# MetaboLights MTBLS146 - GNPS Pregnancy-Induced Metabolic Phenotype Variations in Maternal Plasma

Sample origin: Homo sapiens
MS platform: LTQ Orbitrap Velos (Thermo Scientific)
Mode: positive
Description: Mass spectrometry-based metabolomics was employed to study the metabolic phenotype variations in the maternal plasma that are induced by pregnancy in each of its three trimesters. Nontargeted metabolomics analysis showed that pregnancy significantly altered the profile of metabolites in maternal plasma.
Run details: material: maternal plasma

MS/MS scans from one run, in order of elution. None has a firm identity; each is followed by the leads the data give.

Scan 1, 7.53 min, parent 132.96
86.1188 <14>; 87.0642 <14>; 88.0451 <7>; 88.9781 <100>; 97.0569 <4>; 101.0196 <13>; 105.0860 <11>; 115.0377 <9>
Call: Reads as inorganic or metal-containing ion. This scan alone may not settle the call.

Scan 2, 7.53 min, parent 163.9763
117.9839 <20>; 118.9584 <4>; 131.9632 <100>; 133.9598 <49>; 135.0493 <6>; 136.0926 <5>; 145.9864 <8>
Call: Reads as inorganic or metal-containing ion. This scan alone may not settle the call.

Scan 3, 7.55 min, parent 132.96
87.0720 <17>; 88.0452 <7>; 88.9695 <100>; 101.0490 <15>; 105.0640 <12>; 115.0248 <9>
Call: Reads as inorganic or metal-containing ion.

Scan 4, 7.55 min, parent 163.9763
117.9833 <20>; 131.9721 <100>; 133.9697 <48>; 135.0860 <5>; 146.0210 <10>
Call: Reads as inorganic or metal-containing ion. This scan alone may not settle the call.

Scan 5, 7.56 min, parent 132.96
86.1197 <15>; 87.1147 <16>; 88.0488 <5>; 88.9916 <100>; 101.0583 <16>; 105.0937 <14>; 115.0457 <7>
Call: Reads as inorganic or metal-containing ion. This scan alone may not settle the call.

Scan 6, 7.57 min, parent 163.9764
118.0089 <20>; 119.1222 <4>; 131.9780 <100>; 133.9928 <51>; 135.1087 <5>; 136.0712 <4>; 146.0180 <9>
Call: Reads as inorganic or metal-containing ion. This scan alone may not settle the call.

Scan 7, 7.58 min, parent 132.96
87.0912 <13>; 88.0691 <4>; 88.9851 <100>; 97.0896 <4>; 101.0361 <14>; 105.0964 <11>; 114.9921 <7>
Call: Reads as inorganic or metal-containing ion. This scan alone may not settle the call.

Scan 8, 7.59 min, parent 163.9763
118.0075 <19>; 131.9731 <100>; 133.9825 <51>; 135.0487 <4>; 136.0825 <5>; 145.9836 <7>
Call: Reads as inorganic or metal-containing ion. This scan alone may not settle the call.

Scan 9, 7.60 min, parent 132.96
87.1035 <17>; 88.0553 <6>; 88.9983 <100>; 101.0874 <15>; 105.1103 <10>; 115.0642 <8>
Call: Reads as inorganic or metal-containing ion. This scan alone may not settle the call.

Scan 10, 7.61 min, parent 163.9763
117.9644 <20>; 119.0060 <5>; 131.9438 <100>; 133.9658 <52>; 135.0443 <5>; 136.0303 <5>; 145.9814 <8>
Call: Reads as inorganic or metal-containing ion.

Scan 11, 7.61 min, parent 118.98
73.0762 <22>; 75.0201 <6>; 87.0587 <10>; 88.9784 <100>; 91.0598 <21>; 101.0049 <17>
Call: Reads as inorganic or metal-containing ion. This scan alone may not settle the call.

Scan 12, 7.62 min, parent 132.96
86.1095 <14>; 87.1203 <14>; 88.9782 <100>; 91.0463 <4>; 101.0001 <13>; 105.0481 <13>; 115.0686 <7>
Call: Reads as inorganic or metal-containing ion. This scan alone may not settle the call.

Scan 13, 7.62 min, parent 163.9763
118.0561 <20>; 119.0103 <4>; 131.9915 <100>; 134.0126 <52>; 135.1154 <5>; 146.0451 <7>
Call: Reads as inorganic or metal-containing ion. This scan alone may not settle the call.

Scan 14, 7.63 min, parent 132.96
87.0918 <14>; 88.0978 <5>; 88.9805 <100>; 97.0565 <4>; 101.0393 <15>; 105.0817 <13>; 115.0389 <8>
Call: Reads as inorganic or metal-containing ion. This scan alone may not settle the call.

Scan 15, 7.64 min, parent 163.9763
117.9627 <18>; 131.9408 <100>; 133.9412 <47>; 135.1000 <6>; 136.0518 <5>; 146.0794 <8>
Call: Reads as inorganic or metal-containing ion. This scan alone may not settle the call.

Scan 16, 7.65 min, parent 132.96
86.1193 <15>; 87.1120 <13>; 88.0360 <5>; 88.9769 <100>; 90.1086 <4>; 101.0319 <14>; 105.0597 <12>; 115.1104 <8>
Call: Reads as inorganic or metal-containing ion. This scan alone may not settle the call.

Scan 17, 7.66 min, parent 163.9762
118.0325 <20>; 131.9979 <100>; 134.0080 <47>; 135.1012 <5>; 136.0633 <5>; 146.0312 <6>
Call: Reads as inorganic or metal-containing ion. This scan alone may not settle the call.

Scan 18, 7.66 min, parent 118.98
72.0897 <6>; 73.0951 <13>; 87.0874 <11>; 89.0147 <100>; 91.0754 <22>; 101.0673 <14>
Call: Reads as inorganic or metal-containing ion. This scan alone may not settle the call.

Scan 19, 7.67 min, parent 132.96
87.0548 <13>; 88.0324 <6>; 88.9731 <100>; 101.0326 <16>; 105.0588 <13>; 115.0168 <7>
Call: Reads as inorganic or metal-containing ion. This scan alone may not settle the call.
